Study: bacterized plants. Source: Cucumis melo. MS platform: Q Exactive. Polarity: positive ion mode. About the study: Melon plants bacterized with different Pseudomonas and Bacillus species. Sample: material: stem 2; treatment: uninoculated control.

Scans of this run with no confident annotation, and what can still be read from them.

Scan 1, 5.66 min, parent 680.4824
LARGE: 383.141 [C22H24O4P+] 439.204 [C26H32O4P+] 495.266 [C30H40O4P+] 551.328 [C34H48O4P+] 607.392 [C38H56O4P+] 663.456 [C42H64O4P+]
SMALL: 212.212 232.007 297.978 327.080 652.362
Annotation: [M+NH4]+ of C42H63O4P, probably Tris(2,4-di-tert-butylphenyl)phosphate, CC(C)(C)c1ccc(OP(=O)(Oc2ccc(C(C)(C)C)cc2C(C)(C)C)Oc2ccc(C(C)(C)C)cc2C(C)(C)C)c(C(C)(C)C)c1.
Ranked candidates for C42H63O4P [M+NH4]+: 84% Tris(2,4-di-tert-butylphenyl)phosphate, CC(C)(C)c1ccc(OP(=O)(Oc2ccc(C(C)(C)C)cc2C(C)(C)C)Oc2ccc(C(C)(C)C)cc2C(C)(C)C)c(C(C)(C)C)c1; 16% other

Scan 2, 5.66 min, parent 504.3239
LARGE: 319.109 [C17H20O4P+] 375.172 [C21H28O4P+] 431.235 [C25H36O4P+]
SMALL: 263.047 [C13H12O4P+] 487.298 [C29H44O4P+]
Annotation: Tentatively CC(C)(C)c1cc2c(c(C(C)(C)C)c1)OP(=O)(O)Oc1c(cc(C(C)(C)C)cc1C(C)(C)C)C2 (C29H43O4P, [M+NH4]+).
Ranked candidates for C29H43O4P [M+NH4]+: 63% CC(C)(C)c1cc2c(c(C(C)(C)C)c1)OP(=O)(O)Oc1c(cc(C(C)(C)C)cc1C(C)(C)C)C2; 37% other

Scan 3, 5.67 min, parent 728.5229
LARGE: 81.070 [C6H9+] 95.086 [C7H11+] 599.504 [C39H67O4+]
SMALL: 79.054 [C6H7+] 83.086 [C6H11+] 91.054 [C7H7+] 93.070 [C7H9+] 97.101 105.070 107.085 [C8H11+] 109.101 [C8H13+] 113.000 119.086 121.101 [C9H13+] 123.117 [C9H15+] 133.101 [C10H13+] 135.117 [C10H15+] 137.132 147.117 149.132 161.133 163.148 169.026 [C4H10O5P+] 175.148 245.227 263.237 [C18H31O+] 337.274 [C21H37O3+]
Annotation: Likely CCCCCC=CCC=CCCCCCCCC(=O)OCC(COP(=O)(O)OC)OC(=O)CCCCCCCC=CCC=CCCCCC or a close isomer (C40H71O8P, [M+NH4]+).
Ranked candidates for C40H71O8P [M+NH4]+: 74% CCCCCC=CCC=CCCCCCCCC(=O)OCC(COP(=O)(O)OC)OC(=O)CCCCCCCC=CCC=CCCCCC; 3% CCC=CCC=CCC=CCCCCCCCCCC(=O)OC(COC(=O)CCCCCCCC=CCCCCCC)COP(=O)(O)OC; 23% other

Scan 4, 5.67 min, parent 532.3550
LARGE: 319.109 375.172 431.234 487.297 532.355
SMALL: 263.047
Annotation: Ranked ion formulas (unconfirmed): C31H51NO4P+ 0.38. Losses from the precursor: C2H7N to 487.297.

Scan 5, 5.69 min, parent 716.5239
LARGE: 573.488 [C37H65O4+]
SMALL: 79.054 [C6H7+] 81.070 [C6H9+] 83.086 85.101 [C6H13+] 91.054 93.070 [C7H9+] 95.086 [C7H11+] 97.102 107.086 [C8H11+] 109.101 [C8H13+] 113.000 119.086 121.101 [C9H13+] 123.117 135.117 147.118 149.133 169.026 [C4H10O5P+] 261.223 313.275 317.246 335.258 407.257 575.491 587.498 604.549
Annotation: Ion C39H75NO8P+, likely [M+NH4]+ of C39H71O8P; structure open.
Ranked candidates for C39H71O8P [M+NH4]+: 30% CCC=CCC=CCC=CCCCCCCCC(=O)OC(COC(=O)CCCCCCCCCCCCCCC)COP(=O)(O)OCC; 5% CCC=CCC=CCC=CCCCCCCCCCC(=O)OC(COC(=O)CCCCCCCCCCCCC)COP(=O)(O)OCC; 4% CCC=CCC=CCC=CCCCCCCCC(=O)OCC(COP(=O)(O)OCC)OC(=O)CCCCCCCCCCCCCCC (in silico); 61% other

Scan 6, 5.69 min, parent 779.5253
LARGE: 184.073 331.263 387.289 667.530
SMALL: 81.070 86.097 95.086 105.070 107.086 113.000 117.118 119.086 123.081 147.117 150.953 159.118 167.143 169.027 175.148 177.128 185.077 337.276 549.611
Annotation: Low-mass fragments fit 119.086 C9H11+, 95.086 C7H11+, 86.097 C5H12N+, 81.070 C6H9+.

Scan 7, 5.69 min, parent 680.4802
LARGE: 439.204 [C26H32O4P+] 495.266 [C30H40O4P+] 551.327 [C34H48O4P+] 607.393 [C38H56O4P+] 663.454 [C42H64O4P+]
SMALL: 146.112 191.953 247.920 303.798 327.078 [C18H16O4P+] 338.788 383.141 [C22H24O4P+] 551.497
Annotation: [M+NH4]+ of C42H63O4P, probably Tris(2,4-di-tert-butylphenyl)phosphate, CC(C)(C)c1ccc(OP(=O)(Oc2ccc(C(C)(C)C)cc2C(C)(C)C)Oc2ccc(C(C)(C)C)cc2C(C)(C)C)c(C(C)(C)C)c1. Class: Organic phosphoric acids and derivatives.
Ranked candidates for C42H63O4P [M+NH4]+: 84% Tris(2,4-di-tert-butylphenyl)phosphate, CC(C)(C)c1ccc(OP(=O)(Oc2ccc(C(C)(C)C)cc2C(C)(C)C)Oc2ccc(C(C)(C)C)cc2C(C)(C)C)c(C(C)(C)C)c1; 16% other

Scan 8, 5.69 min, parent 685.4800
LARGE: 81.070 [C6H9+] 95.086 [C7H11+] 573.487 [C37H65O4+]
SMALL: 79.054 [C6H7+] 83.086 [C6H11+] 85.101 [C6H13+] 91.055 [C7H7+] 93.070 [C7H9+] 107.086 [C8H11+] 109.101 [C8H13+] 110.103 119.086 [C9H11+] 121.101 [C9H13+] 123.117 [C9H15+] 131.086 [C10H11+] 133.101 [C10H13+] 135.117 [C10H15+] 147.117 [C11H15+] 161.131 169.026 [C4H10O5P+] 239.292 261.221 [C18H29O+] 261.858 317.248 [C21H33O2+] 337.956 421.106 545.383 643.281
Annotation: Tentatively CCC=CCC=CCC=CCCCCCCCC(=O)OC(COC(=O)CCCCCCCCCCCCCCC)COP(=O)(O)OC or a related isomer (C38H69O8P, [M+H]+).
Ranked candidates for C38H69O8P [M+H]+: 55% CCC=CCC=CCC=CCCCCCCCC(=O)OC(COC(=O)CCCCCCCCCCCCCCC)COP(=O)(O)OC; 5% CCC=CCC=CCC=CCCCCCCCC(=O)OCC(COP(=O)(O)OC)OC(=O)CCCCCCCCCCCCCCC (in silico); 40% other

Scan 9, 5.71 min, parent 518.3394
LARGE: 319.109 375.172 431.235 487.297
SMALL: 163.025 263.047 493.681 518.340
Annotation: Ranked ion formulas (unconfirmed): C30H49NO4P+ 0.35. Losses from the precursor: CH5N to 487.297.

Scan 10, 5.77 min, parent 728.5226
LARGE: 81.070 [C6H9+] 599.503 [C39H67O4+]
SMALL: 79.054 [C6H7+] 83.086 91.054 [C7H7+] 93.070 [C7H9+] 95.086 [C7H11+] 97.101 105.070 107.086 [C8H11+] 109.101 [C8H13+] 113.000 119.086 121.101 [C9H13+] 123.117 [C9H15+] 133.101 [C10H13+] 135.117 [C10H15+] 147.117 149.133 161.133 169.026 [C4H10O5P+] 175.149 263.237 [C18H31O+] 337.273
Annotation: Likely CCCCCC=CCC=CCCCCCCCC(=O)OCC(COP(=O)(O)OC)OC(=O)CCCCCCCC=CCC=CCCCCC or a close isomer (C40H71O8P, [M+NH4]+).
Ranked candidates for C40H71O8P [M+NH4]+: 74% CCCCCC=CCC=CCCCCCCCC(=O)OCC(COP(=O)(O)OC)OC(=O)CCCCCCCC=CCC=CCCCCC; 3% CCC=CCC=CCC=CCCCCCCCCCC(=O)OC(COC(=O)CCCCCCCC=CCCCCCC)COP(=O)(O)OC; 23% other

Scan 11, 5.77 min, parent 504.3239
LARGE: 319.109 [C17H20O4P+] 375.172 [C21H28O4P+] 431.234 [C25H36O4P+] 487.297 [C29H44O4P+]
SMALL: 263.047 [C13H12O4P+]
Annotation: Tentatively CC(C)(C)c1cc2c(c(C(C)(C)C)c1)OP(=O)(O)Oc1c(cc(C(C)(C)C)cc1C(C)(C)C)C2 (C29H43O4P, [M+NH4]+).
Ranked candidates for C29H43O4P [M+NH4]+: 63% CC(C)(C)c1cc2c(c(C(C)(C)C)c1)OP(=O)(O)Oc1c(cc(C(C)(C)C)cc1C(C)(C)C)C2; 37% other

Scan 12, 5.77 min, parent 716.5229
LARGE: 573.488 [C37H65O4+]
SMALL: 79.054 [C6H7+] 81.070 [C6H9+] 83.085 85.101 91.054 91.909 93.070 [C7H9+] 95.086 [C7H11+] 97.101 107.086 109.101 [C8H13+] 113.000 119.085 121.101 [C9H13+] 123.117 169.027 [C4H10O5P+] 239.236 313.275 498.252 606.487
Annotation: Ion C39H75NO8P+, likely [M+NH4]+ of C39H71O8P; structure open.
Ranked candidates for C39H71O8P [M+NH4]+: 30% CCC=CCC=CCC=CCCCCCCCC(=O)OC(COC(=O)CCCCCCCCCCCCCCC)COP(=O)(O)OCC; 5% CCC=CCC=CCC=CCCCCCCCCCC(=O)OC(COC(=O)CCCCCCCCCCCCC)COP(=O)(O)OCC; 4% CCC=CCC=CCC=CCCCCCCCC(=O)OCC(COP(=O)(O)OCC)OC(=O)CCCCCCCCCCCCCCC (in silico); 61% other

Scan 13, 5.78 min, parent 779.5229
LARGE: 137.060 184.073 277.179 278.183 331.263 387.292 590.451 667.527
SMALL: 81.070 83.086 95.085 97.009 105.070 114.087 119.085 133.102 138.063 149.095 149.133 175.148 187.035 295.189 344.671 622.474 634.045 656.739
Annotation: Low-mass fragments fit 149.133 C11H17+, 133.102 C10H13+, 119.085 C9H11+, 105.070 C8H9+, 95.085 C7H11+, 83.086 C6H11+, 81.070 C6H9+.

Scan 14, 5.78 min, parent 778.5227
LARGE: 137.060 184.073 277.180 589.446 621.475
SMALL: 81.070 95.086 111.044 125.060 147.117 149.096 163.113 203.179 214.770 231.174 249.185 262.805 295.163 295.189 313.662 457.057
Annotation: Low-mass fragments fit 95.086 C7H11+, 81.070 C6H9+.

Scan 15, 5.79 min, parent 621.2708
LARGE: 561.250 [C34H33N4O4+] 621.271 [precursor]
SMALL: 137.060 [C8H9O2+] 171.975 206.937 277.180 [C17H25O3+] 295.191 332.098 379.142 446.209 [C26H28N3O4+] 447.214 475.213 [C30H27N4O2+] 487.211 501.226 533.254 [C33H33N4O3+] 593.273 [C35H37N4O5+]
Annotation: Tentative composition C36H37N4O6+.

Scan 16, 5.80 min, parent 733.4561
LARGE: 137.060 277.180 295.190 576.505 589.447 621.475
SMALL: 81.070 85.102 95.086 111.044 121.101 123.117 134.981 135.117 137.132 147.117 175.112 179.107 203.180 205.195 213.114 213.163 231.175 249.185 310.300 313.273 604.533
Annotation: Ranked ion formulas (unconfirmed): C41H65O11+ 0.13. Low-mass fragments fit 147.117 C11H15+, 135.117 C10H15+, 111.044 C6H7O2+, 95.086 C7H11+, 81.070 C6H9+.

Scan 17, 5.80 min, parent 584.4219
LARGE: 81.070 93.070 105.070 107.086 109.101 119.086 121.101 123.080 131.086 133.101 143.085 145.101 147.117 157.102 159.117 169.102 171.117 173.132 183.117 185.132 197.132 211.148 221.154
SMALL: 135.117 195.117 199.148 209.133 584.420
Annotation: Ranked ion formulas (unconfirmed): C38H54N3O2+ 0.25. Low-mass fragments fit 173.132 C13H17+, 171.117 C13H15+, 169.102 C13H13+, 159.117 C12H15+, 157.102 C12H13+, 147.117 C11H15+, 145.101 C11H13+, 143.085 C11H11+, 135.117 C10H15+, 133.101 C10H13+, 131.086 C10H11+, 121.101 C9H13+, 119.086 C9H11+, 109.101 C8H13+, 107.086 C8H11+, 105.070 C8H9+, 93.070 C7H9+, 81.070 C6H9+.

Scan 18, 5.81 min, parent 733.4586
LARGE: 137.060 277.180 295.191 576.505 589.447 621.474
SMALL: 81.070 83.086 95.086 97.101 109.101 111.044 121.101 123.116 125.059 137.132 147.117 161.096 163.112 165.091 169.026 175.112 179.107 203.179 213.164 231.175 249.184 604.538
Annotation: Low-mass fragments fit 163.112 C11H15O+, 121.101 C9H13+, 111.044 C6H7O2+, 109.101 C8H13+, 95.086 C7H11+, 83.086 C6H11+, 81.070 C6H9+.

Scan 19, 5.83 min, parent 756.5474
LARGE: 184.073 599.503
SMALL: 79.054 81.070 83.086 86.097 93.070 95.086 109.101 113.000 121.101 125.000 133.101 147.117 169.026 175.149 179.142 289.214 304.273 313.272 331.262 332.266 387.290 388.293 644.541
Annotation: Low-mass fragments fit 109.101 C8H13+, 95.086 C7H11+, 86.097 C5H12N+, 81.070 C6H9+.
